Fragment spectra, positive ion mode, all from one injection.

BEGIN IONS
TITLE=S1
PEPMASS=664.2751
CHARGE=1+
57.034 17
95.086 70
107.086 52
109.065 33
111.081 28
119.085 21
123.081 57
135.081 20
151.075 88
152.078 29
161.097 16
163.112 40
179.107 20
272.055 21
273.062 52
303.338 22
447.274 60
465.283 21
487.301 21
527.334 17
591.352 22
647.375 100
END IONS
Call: Ion C36H42NO11+, likely [M+H-H2O]+ of C36H43NO12; structure open. This scan alone may not settle the call. Estimated probability 0.85. Eluted at 605 s.
Annotated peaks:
- 57.034 C3H5O+
- 95.086 C7H11+
- 107.086 C8H11+
- 109.065 C7H9O+
- 111.081 C7H11O+
- 119.085 C9H11+
- 123.081 C8H11O+
- 135.081 C9H11O+
- 151.075 C9H11O2+
- 161.097 C11H13O+
- 163.112 C11H15O+
- 179.107 C11H15O2+
- 272.055 C14H10NO5+

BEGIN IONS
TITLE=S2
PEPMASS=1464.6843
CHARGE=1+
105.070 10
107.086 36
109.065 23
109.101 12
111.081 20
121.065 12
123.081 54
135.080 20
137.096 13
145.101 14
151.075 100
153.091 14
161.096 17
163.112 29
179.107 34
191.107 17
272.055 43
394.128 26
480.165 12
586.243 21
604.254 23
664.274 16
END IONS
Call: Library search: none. Formula: undetermined. Small ions: 163.112 C11H15O+, 161.096 C11H13O+, 145.101 C11H13+, 137.096 C9H13O+, 135.080 C9H11O+, 123.081 C8H11O+, 121.065 C8H9O+, 111.081 C7H11O+, 109.101 C8H13+, 109.065 C7H9O+, 107.086 C8H11+, 105.070 C8H9+. Eluted at 599 s.

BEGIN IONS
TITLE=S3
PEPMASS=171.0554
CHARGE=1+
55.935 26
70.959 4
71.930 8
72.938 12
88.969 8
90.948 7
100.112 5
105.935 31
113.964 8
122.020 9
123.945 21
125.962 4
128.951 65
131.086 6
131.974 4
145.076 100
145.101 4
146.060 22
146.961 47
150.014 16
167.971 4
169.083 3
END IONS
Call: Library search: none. Formula: undetermined. Eluted at 584 s.

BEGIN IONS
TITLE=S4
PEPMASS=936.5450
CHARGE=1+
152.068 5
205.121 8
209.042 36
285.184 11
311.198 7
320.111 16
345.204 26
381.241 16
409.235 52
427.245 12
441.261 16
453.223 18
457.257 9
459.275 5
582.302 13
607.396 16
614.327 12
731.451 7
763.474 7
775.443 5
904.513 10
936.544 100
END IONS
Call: [M+Na]+ of C51H79NO13, probably Rapamycin, COC1CC2CCC(C)C(O)(O2)C(=O)C(=O)N2CCCCC2C(=O)OC(C(C)CC2CCC(O)C(OC)C2)CC(=O)C(C)C=C(C)C(O)C(OC)C(=O)C(C)CC(C)C=CC=CC=C1C. Class: Peptidomimetics. Estimated probability 0.71. Eluted at 610 s.
Candidates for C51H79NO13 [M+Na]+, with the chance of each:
- Rapamycin, COC1CC2CCC(C)C(O)(O2)C(=O)C(=O)N2CCCCC2C(=O)OC(C(C)CC2CCC(O)C(OC)C2)CC(=O)C(C)C=C(C)C(O)C(OC)C(=O)C(C)CC(C)C=CC=CC=C1C: 0.71
- COC1CC2CCC(C)C(OC)(O2)C(=O)C(=O)N2CCCCC2C(=O)OC(C(C)CC2CCC(O)C(OC)C2)CC(=O)C(C)C=C(C)C(O)C(OC)C(=O)C(C)CCC=CC=CC=C1C: 0.04
- COC1CC2CCC(C)C(O)(O2)C(=O)C(=O)N2CCCCC2C(=O)OC(C(C)CC2CCC(O)C(CO)C2)CC(=O)C(C)=CC(C)C(O)C(OC)C(=O)C(C)CC(C)C=CC=CC=C1C: 0.03
- not listed: 0.22
Annotated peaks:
- 152.068 C6H11NNaO2+
- 205.121 C11H18NaO2+
- 209.042 C8H10NaO5+
- 311.198 C19H28NaO2+
- 320.111 C14H19NNaO6+
- 345.204 C19H30NaO4+
- 381.241 C23H34NaO3+
- 409.235 C24H34NaO4+
- 427.245 C24H36NaO5+
- 441.261 C25H38NaO5+
- 457.257 C25H38NaO6+
- 459.275 C27H39O6+
- 582.302 C28H47NaO11+•
- 614.327 C29H51NaO12+•
- 936.544 precursor

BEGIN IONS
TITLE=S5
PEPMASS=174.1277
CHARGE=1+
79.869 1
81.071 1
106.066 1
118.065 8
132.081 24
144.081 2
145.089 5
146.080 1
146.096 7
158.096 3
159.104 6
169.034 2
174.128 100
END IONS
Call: Likely 2,2,4-Trimethyl-1,2-dihydroquinoline, CC1=CC(C)(C)Nc2ccccc21 or a close isomer (C12H15N, [M+H]+). Class: Quinolines and derivatives. Estimated probability 0.72. Eluted at 605 s.
Candidates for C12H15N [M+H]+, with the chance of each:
- 2,2,4-Trimethyl-1,2-dihydroquinoline, CC1=CC(C)(C)Nc2ccccc21: 0.47
- not listed: 0.53
Annotated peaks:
- 81.071 C6H9+ (loss of C6H7N)
- 106.066 C7H8N+ (loss of C5H8)
- 118.065 C8H8N+ (loss of C4H8)
- 132.081 C9H10N+ (loss of C3H6)
- 144.081 C10H10N+ (loss of C2H6)
- 145.089 C10H11N+•
- 146.096 C10H12N+ (loss of C2H4)
- 158.096 C11H12N+ (loss of CH4)
- 159.104 C11H13N+•
- 174.128 precursor

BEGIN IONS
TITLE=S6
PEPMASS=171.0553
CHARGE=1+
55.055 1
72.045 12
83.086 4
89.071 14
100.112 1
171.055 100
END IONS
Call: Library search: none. Formula: undetermined. Small ions: 89.071 C3H9N2O+, 55.055 C4H7+. Eluted at 602 s.

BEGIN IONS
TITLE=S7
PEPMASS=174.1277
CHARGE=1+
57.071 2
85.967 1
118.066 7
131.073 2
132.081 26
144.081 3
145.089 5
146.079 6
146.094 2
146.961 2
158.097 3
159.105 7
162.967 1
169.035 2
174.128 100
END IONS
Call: [M+H]+ of C12H15N, probably 2,2,4-Trimethyl-1,2-dihydroquinoline, CC1=CC(C)(C)Nc2ccccc21. Class: Quinolines and derivatives. Estimated probability 0.87. Eluted at 578 s.
Candidates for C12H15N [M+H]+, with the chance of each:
- 2,2,4-Trimethyl-1,2-dihydroquinoline, CC1=CC(C)(C)Nc2ccccc21: 0.87
- not listed: 0.13
Annotated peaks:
- 57.071 C4H9+ (loss of C8H7N)
- 118.066 C8H8N+ (loss of C4H8)
- 132.081 C9H10N+ (loss of C3H6)
- 144.081 C10H10N+ (loss of C2H6)
- 145.089 C10H11N+•
- 158.097 C11H12N+ (loss of CH4)
- 159.105 C11H13N+•
- 174.128 precursor

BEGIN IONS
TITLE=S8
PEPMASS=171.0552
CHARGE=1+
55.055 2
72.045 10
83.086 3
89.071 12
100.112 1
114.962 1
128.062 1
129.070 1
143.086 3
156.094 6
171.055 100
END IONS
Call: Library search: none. Formula: undetermined. Small ions: 89.071 C3H9N2O+. Eluted at 588 s.

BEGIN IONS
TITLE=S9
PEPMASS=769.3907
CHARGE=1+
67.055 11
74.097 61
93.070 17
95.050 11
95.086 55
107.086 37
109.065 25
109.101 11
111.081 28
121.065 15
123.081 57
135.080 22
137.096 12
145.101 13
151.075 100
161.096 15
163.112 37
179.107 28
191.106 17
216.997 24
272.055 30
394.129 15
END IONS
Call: Tentatively CCCNCc1c2c(O)c3c(O)c(C)c4c(c3c1O)C(=O)C(C)(OC=CC(OC)C(C)C(OC(C)=O)C(C)C(O)C(C)C(O)C(C)C=CC=C(C)C(=O)N2)O4 or a related isomer (C41H56N2O12, [M+H]+). Estimated probability 0.52. Eluted at 591 s.
Candidates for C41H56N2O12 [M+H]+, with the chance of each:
- CCN(CC)C(=O)COc1cc2c(O)c3c(O)c(C)c4c(c13)C(=O)C(C)(OC=CC(OC)C(C)C(O)C(C)C(O)C(C)C(O)C(C)C=CC=C(C)C(=O)N2)O4: 0.29
- CCCNCc1c2c(O)c3c(O)c(C)c4c(c3c1O)C(=O)C(C)(OC=CC(OC)C(C)C(OC(C)=O)C(C)C(O)C(C)C(O)C(C)C=CC=C(C)C(=O)N2)O4: 0.07
- not listed: 0.64
Annotated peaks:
- 67.055 C5H7+
- 74.097 C4H12N+
- 93.070 C7H9+
- 95.050 C6H7O+
- 95.086 C7H11+
- 107.086 C8H11+
- 109.065 C7H9O+
- 109.101 C8H13+
- 111.081 C7H11O+
- 121.065 C8H9O+
- 123.081 C8H11O+
- 135.080 C9H11O+
- 137.096 C9H13O+
- 145.101 C11H13+
- 151.075 C9H11O2+
- 161.096 C11H13O+
- 163.112 C11H15O+
- 179.107 C11H15O2+
- 191.106 C12H15O2+
- 272.055 C14H10NO5+
- 394.129 C22H20NO6+

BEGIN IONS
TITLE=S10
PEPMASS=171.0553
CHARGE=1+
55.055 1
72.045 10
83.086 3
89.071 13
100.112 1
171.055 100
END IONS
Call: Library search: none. Formula: undetermined. Small ions: 89.071 C3H9N2O+. Eluted at 594 s.

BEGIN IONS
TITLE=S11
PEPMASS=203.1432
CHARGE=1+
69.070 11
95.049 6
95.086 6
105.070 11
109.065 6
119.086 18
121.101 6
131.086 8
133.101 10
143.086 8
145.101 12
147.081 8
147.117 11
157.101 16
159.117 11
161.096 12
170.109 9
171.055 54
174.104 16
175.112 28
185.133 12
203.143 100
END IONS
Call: The ion is C14H19O+. Estimated probability 1.00. Eluted at 588 s.
Annotated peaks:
- 69.070 C5H9+ (loss of C9H10O)
- 95.049 C6H7O+ (loss of C8H12)
- 95.086 C7H11+ (loss of C7H8O)
- 105.070 C8H9+ (loss of C6H10O)
- 109.065 C7H9O+ (loss of C7H10)
- 119.086 C9H11+ (loss of C5H8O)
- 121.101 C9H13+ (loss of C5H6O)
- 131.086 C10H11+ (loss of C4H8O)
- 133.101 C10H13+ (loss of C4H6O)
- 143.086 C11H11+ (loss of C3H8O)
- 145.101 C11H13+ (loss of C3H6O)
- 147.081 C10H11O+ (loss of C4H8)
- 147.117 C11H15+ (loss of C3H4O)
- 157.101 C12H13+ (loss of C2H6O)
- 159.117 C12H15+ (loss of C2H4O)
- 161.096 C11H13O+ (loss of C3H6)
- 170.109 C13H14+•
- 174.104 C12H14O+•
- 175.112 C12H15O+ (loss of C2H4)
- 185.133 C14H17+ (loss of H2O)
- 203.143 precursor

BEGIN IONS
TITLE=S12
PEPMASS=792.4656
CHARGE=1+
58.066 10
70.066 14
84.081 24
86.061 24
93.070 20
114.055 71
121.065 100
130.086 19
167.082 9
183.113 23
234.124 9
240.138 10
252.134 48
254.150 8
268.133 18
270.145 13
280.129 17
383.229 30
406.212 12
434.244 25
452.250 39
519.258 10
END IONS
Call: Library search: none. Formula: undetermined. Small ions: 167.082 C8H11N2O2+, 130.086 C6H12NO2+, 121.065 C8H9O+, 114.055 C5H8NO2+, 93.070 C7H9+, 86.061 C4H8NO+, 84.081 C5H10N+. Often a marker: 84.081 (lysine or pipecolate immonium); isomers are possible. Eluted at 578 s.

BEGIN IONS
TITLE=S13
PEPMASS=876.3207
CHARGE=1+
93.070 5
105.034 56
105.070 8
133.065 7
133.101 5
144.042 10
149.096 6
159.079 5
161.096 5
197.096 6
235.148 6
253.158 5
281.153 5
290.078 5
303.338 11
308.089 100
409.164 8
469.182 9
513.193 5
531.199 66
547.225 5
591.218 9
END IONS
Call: [M+Na]+ of C47H51NO14; best candidate, uncertain: Paclitaxel, CC(=O)OC1C(=O)C2(C)C(O)CC3OCC3(OC(C)=O)C2C(OC(=O)c2ccccc2)C2(O)CC(OC(=O)C(O)C(NC(=O)c3ccccc3)c3ccccc3)C(C)=C1C2(C)C. Class: Prenol lipids. Estimated probability 0.54. Eluted at 584 s.
Candidates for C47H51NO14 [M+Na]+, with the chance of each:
- Paclitaxel, CC(=O)OC1C(=O)C2(C)C(O)CC3OCC3(OC(C)=O)C2C(OC(=O)c2ccccc2)C2(O)CC(OC(=O)C(O)C(NC(=O)c3ccccc3)c3ccccc3)C(C)=C1C2(C)C: 0.54
- CC(=O)OC1C(=O)C2(C)C(O)CC3OCC3(OC(=O)c3ccccc3)C2C(OC(C)=O)C2(O)CC(OC(=O)C(O)C(NC(=O)c3ccccc3)c3ccccc3)C(C)=C1C2(C)C: 0.05
- CC(=O)OC1C(=O)C2(C)C(O)CC(OC(C)=O)C3(CO3)C2C(OC(=O)c2ccccc2)C2(O)CC(OC(=O)C(O)C(NC(=O)c3ccccc3)c3ccccc3)C(C)=C1C2(C)C: 0.04
- not listed: 0.37
Annotated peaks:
- 93.070 C7H9+
- 105.034 C7H5O+
- 105.070 C8H9+
- 133.065 C9H9O+
- 133.101 C10H13+
- 144.042 C7H7NNaO+
- 149.096 C10H13O+
- 161.096 C11H13O+
- 197.096 C14H13O+
- 235.148 C18H19+
- 290.078 C16H13NNaO3+
- 308.089 C16H15NNaO4+
- 409.164 C22H26NaO6+
- 469.182 C33H25O3+
- 513.193 C31H29O7+
- 531.199 C29H32NaO8+
- 547.225 C37H32NaO3+

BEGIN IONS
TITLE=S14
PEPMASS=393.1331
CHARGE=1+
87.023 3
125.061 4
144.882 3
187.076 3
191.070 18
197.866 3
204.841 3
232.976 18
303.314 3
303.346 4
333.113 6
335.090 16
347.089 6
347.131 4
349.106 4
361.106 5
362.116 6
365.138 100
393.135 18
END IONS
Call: Ion C23H21O6+, likely [M+H-H2O]+ of C23H22O7; structure open. Class: Isoflavonoids. Estimated probability 0.95. Eluted at 590 s.
Candidates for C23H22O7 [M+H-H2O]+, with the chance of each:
- Sarcolobine, COc1cc2c(cc1OC)C1(O)C(=O)c3ccc4c(c3OC1CO2)C1C(O4)C1(C)C: 0.15
- [IIN-based: Match], C=C(C)C1Cc2c(ccc3c2OC2COc4cc(OC)c(OC)cc4C2(O)C3=O)O1: 0.11
- not listed: 0.74
Annotated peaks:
- 125.061 C7H9O2+
- 191.070 C11H11O3+
- 333.113 C21H17O4+ (loss of C2H4O2)
- 365.138 C22H21O5+ (loss of CO)
- 393.135 precursor

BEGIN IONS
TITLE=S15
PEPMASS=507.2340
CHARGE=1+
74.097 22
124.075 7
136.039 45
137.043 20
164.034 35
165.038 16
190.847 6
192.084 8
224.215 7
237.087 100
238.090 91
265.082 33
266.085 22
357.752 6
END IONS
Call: Ion C25H35N2O9+, likely [M+H]+ of C25H34N2O9; structure open. Class: Benzene and substituted derivatives. Estimated probability 0.90. Eluted at 611 s.
Candidates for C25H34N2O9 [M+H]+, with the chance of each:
- Antimycin A4, CCCCC1C(=O)OC(C)C(NC(=O)c2cccc(NC=O)c2O)C(=O)OC(C)C1OC(=O)CCC: 0.13
- CCCC1C(=O)OC(C)C(NC(=O)c2cccc(NC=O)c2O)C(=O)OC(C)C1OC(=O)CC(C)C: 0.08
- Antimycin A4a, CCCCC1C(=O)OC(C)C(NC(=O)c2cccc(NC=O)c2O)C(=O)OC(C)C1OC(=O)C(C)C: 0.07
- Antimycin A20, CCCCCCC1C(=O)OC(C)C(NC(=O)c2cccc(NC=O)c2O)C(=O)OC(C)C1OC(C)=O: 0.05
- not listed: 0.67
Annotated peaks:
- 74.097 C4H12N+
- 136.039 C7H6NO2+
- 164.034 C8H6NO3+
- 237.087 C11H13N2O4+
- 265.082 C12H13N2O5+

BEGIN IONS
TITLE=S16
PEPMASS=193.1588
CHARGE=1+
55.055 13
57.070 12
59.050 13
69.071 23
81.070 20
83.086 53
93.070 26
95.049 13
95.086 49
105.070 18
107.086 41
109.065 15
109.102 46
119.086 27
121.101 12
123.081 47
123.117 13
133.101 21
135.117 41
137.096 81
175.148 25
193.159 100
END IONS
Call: Ion C13H21O+, likely [M+H]+ of C13H20O; structure open. Estimated probability 0.80. Eluted at 593 s.
Candidates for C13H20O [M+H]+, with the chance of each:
- beta-ionone, CC(=O)C=CC1=C(C)CCCC1(C)C: 0.29
- 2-methyl-3-(2,6,6-trimethylcyclohex-2-en-1-yl)prop-2-enal, CC(C=O)=CC1C(C)=CCCC1(C)C: 0.04
- 3a,6-dimethyl-6a-propan-2-yl-3,4-dihydro-1H-pentalen-2-one, CC1=CCC2(C)CC(=O)CC12C(C)C: 0.04
- CC(C)=C1CCC2(C)CC(=O)CC12C: 0.03
- not listed: 0.60
Annotated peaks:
- 55.055 C4H7+ (loss of C9H14O)
- 57.070 C4H9+ (loss of C9H12O)
- 59.050 C3H7O+ (loss of C10H14)
- 69.071 C5H9+ (loss of C8H12O)
- 81.070 C6H9+ (loss of C7H12O)
- 83.086 C6H11+ (loss of C7H10O)
- 93.070 C7H9+ (loss of C6H12O)
- 95.049 C6H7O+ (loss of C7H14)
- 95.086 C7H11+ (loss of C6H10O)
- 105.070 C8H9+ (loss of C5H12O)
- 107.086 C8H11+ (loss of C5H10O)
- 109.065 C7H9O+ (loss of C6H12)
- 109.102 C8H13+ (loss of C5H8O)
- 119.086 C9H11+ (loss of C4H10O)
- 121.101 C9H13+ (loss of C4H8O)
- 123.081 C8H11O+ (loss of C5H10)
- 123.117 C9H15+ (loss of C4H6O)
- 133.101 C10H13+ (loss of C3H8O)
- 135.117 C10H15+ (loss of C3H6O)
- 137.096 C9H13O+ (loss of C4H8)
- 175.148 C13H19+ (loss of H2O)
- 193.159 precursor

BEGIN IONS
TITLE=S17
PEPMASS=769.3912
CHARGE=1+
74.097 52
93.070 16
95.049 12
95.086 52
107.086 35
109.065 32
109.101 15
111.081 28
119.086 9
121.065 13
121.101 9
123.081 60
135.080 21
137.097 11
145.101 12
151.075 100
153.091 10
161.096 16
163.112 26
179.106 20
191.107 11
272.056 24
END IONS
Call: Tentatively CCCNCc1c2c(O)c3c(O)c(C)c4c(c3c1O)C(=O)C(C)(OC=CC(OC)C(C)C(OC(C)=O)C(C)C(O)C(C)C(O)C(C)C=CC=C(C)C(=O)N2)O4 or a related isomer (C41H56N2O12, [M+H]+). Estimated probability 0.52. Eluted at 608 s.
Candidates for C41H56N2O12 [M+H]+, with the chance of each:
- CCN(CC)C(=O)COc1cc2c(O)c3c(O)c(C)c4c(c13)C(=O)C(C)(OC=CC(OC)C(C)C(O)C(C)C(O)C(C)C(O)C(C)C=CC=C(C)C(=O)N2)O4: 0.29
- CCCNCc1c2c(O)c3c(O)c(C)c4c(c3c1O)C(=O)C(C)(OC=CC(OC)C(C)C(OC(C)=O)C(C)C(O)C(C)C(O)C(C)C=CC=C(C)C(=O)N2)O4: 0.07
- not listed: 0.64
Annotated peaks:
- 74.097 C4H12N+
- 93.070 C7H9+
- 95.049 C6H7O+
- 95.086 C7H11+
- 107.086 C8H11+
- 109.065 C7H9O+
- 109.101 C8H13+
- 111.081 C7H11O+
- 119.086 C9H11+
- 121.065 C8H9O+
- 121.101 C9H13+
- 123.081 C8H11O+
- 135.080 C9H11O+
- 137.097 C9H13O+
- 145.101 C11H13+
- 151.075 C9H11O2+
- 153.091 C9H13O2+
- 161.096 C11H13O+
- 163.112 C11H15O+
- 179.106 C11H15O2+
- 191.107 C12H15O2+
- 272.056 C14H10NO5+

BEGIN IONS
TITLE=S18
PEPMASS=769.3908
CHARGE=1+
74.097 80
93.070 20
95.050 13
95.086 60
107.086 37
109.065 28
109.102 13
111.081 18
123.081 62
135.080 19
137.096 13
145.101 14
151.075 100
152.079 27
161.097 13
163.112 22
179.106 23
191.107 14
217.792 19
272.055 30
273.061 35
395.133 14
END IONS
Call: Tentatively CCCNCc1c2c(O)c3c(O)c(C)c4c(c3c1O)C(=O)C(C)(OC=CC(OC)C(C)C(OC(C)=O)C(C)C(O)C(C)C(O)C(C)C=CC=C(C)C(=O)N2)O4 or a related isomer (C41H56N2O12, [M+H]+). Estimated probability 0.52. Eluted at 597 s.
Candidates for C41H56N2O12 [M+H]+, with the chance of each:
- CCN(CC)C(=O)COc1cc2c(O)c3c(O)c(C)c4c(c13)C(=O)C(C)(OC=CC(OC)C(C)C(O)C(C)C(O)C(C)C(O)C(C)C=CC=C(C)C(=O)N2)O4: 0.29
- CCCNCc1c2c(O)c3c(O)c(C)c4c(c3c1O)C(=O)C(C)(OC=CC(OC)C(C)C(OC(C)=O)C(C)C(O)C(C)C(O)C(C)C=CC=C(C)C(=O)N2)O4: 0.07
- not listed: 0.64
Annotated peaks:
- 74.097 C4H12N+
- 93.070 C7H9+
- 95.050 C6H7O+
- 95.086 C7H11+
- 107.086 C8H11+
- 109.065 C7H9O+
- 109.102 C8H13+
- 111.081 C7H11O+
- 123.081 C8H11O+
- 135.080 C9H11O+
- 137.096 C9H13O+
- 145.101 C11H13+
- 151.075 C9H11O2+
- 161.097 C11H13O+
- 163.112 C11H15O+
- 179.106 C11H15O2+
- 191.107 C12H15O2+
- 272.055 C14H10NO5+
- 273.061 C11H13O8+
- 395.133 C19H23O9+

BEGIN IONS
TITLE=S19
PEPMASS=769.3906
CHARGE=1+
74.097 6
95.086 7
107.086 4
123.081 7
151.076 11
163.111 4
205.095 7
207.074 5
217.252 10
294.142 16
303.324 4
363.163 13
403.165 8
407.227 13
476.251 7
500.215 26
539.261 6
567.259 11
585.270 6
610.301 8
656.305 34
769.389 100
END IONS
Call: Tentative composition C41H57N2O12+. This scan alone may not settle the call. Estimated probability 0.85. Eluted at 578 s.
Annotated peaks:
- 74.097 C4H12N+
- 95.086 C7H11+
- 107.086 C8H11+
- 123.081 C8H11O+
- 151.076 C9H11O2+
- 163.111 C11H15O+
- 363.163 C26H21NO+•
- 403.165 C24H23N2O4+
- 407.227 C19H35O9+
- 476.251 C25H36N2O7+•
- 500.215 C26H32N2O8+•
- 539.261 C26H39N2O10+
- 567.259 C32H39O9+
- 585.270 C32H41O10+ (loss of C9H16N2O2)
- 610.301 C34H44NO9+ (loss of C7H13NO3)
- 769.389 precursor

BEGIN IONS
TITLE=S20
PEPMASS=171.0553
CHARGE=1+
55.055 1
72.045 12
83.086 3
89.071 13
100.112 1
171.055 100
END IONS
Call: Tentative composition C10H7N2O+. Possibly formed in the source. Eluted at 608 s.

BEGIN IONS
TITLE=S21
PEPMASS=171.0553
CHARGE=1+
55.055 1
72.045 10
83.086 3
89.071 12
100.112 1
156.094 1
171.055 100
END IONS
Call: Tentative composition C10H7N2O+. Possibly formed in the source. Eluted at 582 s.

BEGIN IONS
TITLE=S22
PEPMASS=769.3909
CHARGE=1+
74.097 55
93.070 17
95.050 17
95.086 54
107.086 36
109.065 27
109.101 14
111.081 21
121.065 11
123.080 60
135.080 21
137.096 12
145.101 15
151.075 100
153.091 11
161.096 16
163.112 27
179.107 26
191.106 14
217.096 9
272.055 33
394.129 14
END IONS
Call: Tentatively CCCNCc1c2c(O)c3c(O)c(C)c4c(c3c1O)C(=O)C(C)(OC=CC(OC)C(C)C(OC(C)=O)C(C)C(O)C(C)C(O)C(C)C=CC=C(C)C(=O)N2)O4 or a related isomer (C41H56N2O12, [M+H]+). Estimated probability 0.52. Eluted at 596 s.
Candidates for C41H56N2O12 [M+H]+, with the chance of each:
- CCN(CC)C(=O)COc1cc2c(O)c3c(O)c(C)c4c(c13)C(=O)C(C)(OC=CC(OC)C(C)C(O)C(C)C(O)C(C)C(O)C(C)C=CC=C(C)C(=O)N2)O4: 0.29
- CCCNCc1c2c(O)c3c(O)c(C)c4c(c3c1O)C(=O)C(C)(OC=CC(OC)C(C)C(OC(C)=O)C(C)C(O)C(C)C(O)C(C)C=CC=C(C)C(=O)N2)O4: 0.07
- not listed: 0.64
Annotated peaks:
- 74.097 C4H12N+
- 93.070 C7H9+
- 95.050 C6H7O+
- 95.086 C7H11+
- 107.086 C8H11+
- 109.065 C7H9O+
- 109.101 C8H13+
- 111.081 C7H11O+
- 121.065 C8H9O+
- 123.080 C8H11O+
- 135.080 C9H11O+
- 137.096 C9H13O+
- 145.101 C11H13+
- 151.075 C9H11O2+
- 153.091 C9H13O2+
- 161.096 C11H13O+
- 163.112 C11H15O+
- 179.107 C11H15O2+
- 191.106 C12H15O2+
- 272.055 C14H10NO5+
- 394.129 C22H20NO6+

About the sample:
Instrument: Q Exactive HF
Preparation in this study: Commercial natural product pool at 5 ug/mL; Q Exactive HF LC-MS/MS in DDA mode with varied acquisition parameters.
Study design: A commercial natural products pool at 5 ug/mL was analysed by LC-MS/MS with data-dependent acquisition. Individual DDA parameters (AGC target, collision energy, Top N, exclusion, isolation window, resolution, microscans) were varied to find the best settings.
This injection: dose: 5 ug/mL; method: DDA, isotope exclusion off; material: commercial natural products pool
Title: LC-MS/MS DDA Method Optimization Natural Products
